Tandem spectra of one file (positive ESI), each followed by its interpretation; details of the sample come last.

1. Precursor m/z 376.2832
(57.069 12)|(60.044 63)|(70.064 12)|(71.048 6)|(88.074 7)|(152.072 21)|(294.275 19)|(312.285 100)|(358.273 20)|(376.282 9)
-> Precursor loses H2O to 358.273. Small ions: 70.064 C4H8N+, 60.044 C2H6NO+, 57.069 C4H9+. Elutes at 7.4 min.

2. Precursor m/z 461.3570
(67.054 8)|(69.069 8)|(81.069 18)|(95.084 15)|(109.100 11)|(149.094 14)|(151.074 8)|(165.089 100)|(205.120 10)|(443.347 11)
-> Precursor loses H2O to 443.347. Small ions: 69.069 C5H9+, 67.054 C5H7+. Elutes at 7.9 min.

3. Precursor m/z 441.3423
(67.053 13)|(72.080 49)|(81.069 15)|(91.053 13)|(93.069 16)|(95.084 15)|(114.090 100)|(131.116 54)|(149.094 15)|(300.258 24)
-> Small ions: 72.080 C4H10N+. Elutes at 7.8 min.

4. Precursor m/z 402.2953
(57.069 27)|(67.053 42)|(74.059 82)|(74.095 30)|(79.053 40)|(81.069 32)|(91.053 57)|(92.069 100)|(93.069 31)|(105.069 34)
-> Small ions: 74.095 C4H12N+, 74.059 C3H8NO+, 57.069 C4H9+. Elutes at 7.6 min.

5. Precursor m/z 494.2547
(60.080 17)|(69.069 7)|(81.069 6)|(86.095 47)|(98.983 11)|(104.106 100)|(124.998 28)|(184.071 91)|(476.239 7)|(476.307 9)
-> Small ions: 69.069 C5H9+, 60.080 C3H10N+. Elutes at 7.0 min.

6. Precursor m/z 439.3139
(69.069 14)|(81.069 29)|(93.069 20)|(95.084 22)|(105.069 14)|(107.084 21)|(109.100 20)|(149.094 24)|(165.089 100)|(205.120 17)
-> Small ions: 69.069 C5H9+. Elutes at 7.5 min.

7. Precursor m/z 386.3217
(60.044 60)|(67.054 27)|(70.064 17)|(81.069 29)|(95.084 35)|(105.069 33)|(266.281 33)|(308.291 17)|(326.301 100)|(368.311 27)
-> Precursor loses H2O to 368.311, C2H4O2 to 326.301. Small ions: 70.064 C4H8N+, 60.044 C2H6NO+. Commonly read as 70.064 (proline immonium), though other structures fit. Elutes at 8.5 min.

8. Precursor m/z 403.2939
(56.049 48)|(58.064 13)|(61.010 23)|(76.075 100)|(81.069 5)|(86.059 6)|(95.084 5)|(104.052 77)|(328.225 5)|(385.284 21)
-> Precursor loses H2O to 385.284. Small ions: 76.075 C3H10NO+, 58.064 C3H8N+, 56.049 C3H6N+. Elutes at 7.5 min.

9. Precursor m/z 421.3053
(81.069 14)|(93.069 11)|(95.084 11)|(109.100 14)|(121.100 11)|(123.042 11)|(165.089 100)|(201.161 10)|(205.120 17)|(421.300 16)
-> No confident match or formula. Elutes at 8.0 min.

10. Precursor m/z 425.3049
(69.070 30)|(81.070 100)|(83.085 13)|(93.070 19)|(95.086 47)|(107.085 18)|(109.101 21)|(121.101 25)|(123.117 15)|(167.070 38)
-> Likely formula C28H40O3 ([M+H]+, ion C28H41O3+). Class: Prenol lipids. Confidence 0.89. Elutes at 9.2 min.
Chance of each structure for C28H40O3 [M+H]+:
0.45 COC1=CC(=O)C(C)=C(CC=C(C)CCC=C(C)CCC=C(C)CCC=C(C)C)C1=O
0.03 COC1=CC(=O)C(CC=C(C)CCC=C(C)CCC=C(C)CCC=C(C)C)=C(C)C1=O (in silico)
0.52 other
Peak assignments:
167.070 C9H11O3+
123.117 C9H15+
121.101 C9H13+
109.101 C8H13+
107.085 C8H11+
95.086 C7H11+
93.070 C7H9+
83.085 C6H11+
81.070 C6H9+
69.070 C5H9+

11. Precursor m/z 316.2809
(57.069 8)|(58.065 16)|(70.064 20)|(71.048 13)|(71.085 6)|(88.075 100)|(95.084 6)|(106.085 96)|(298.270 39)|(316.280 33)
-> Precursor loses H2O to 298.270. Small ions: 71.085 C5H11+, 70.064 C4H8N+, 58.065 C3H8N+, 57.069 C4H9+. Commonly read as 70.064 (proline immonium), though other structures fit. Elutes at 7.4 min.

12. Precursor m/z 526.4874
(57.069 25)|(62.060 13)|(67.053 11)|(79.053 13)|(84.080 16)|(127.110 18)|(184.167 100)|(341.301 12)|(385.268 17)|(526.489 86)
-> Small ions: 84.080 C5H10N+, 62.060 C2H8NO+, 57.069 C4H9+. Commonly read as 84.080 (lysine or pipecolate immonium), though other structures fit. Elutes at 7.2 min.

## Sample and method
Sample origin: Mus musculus
MS platform: Q Exactive
Material: feces
Method: Q Exactive
Strain: C57BL/6J
Title: Hyperglycemic Gut Antibiotic Resilience
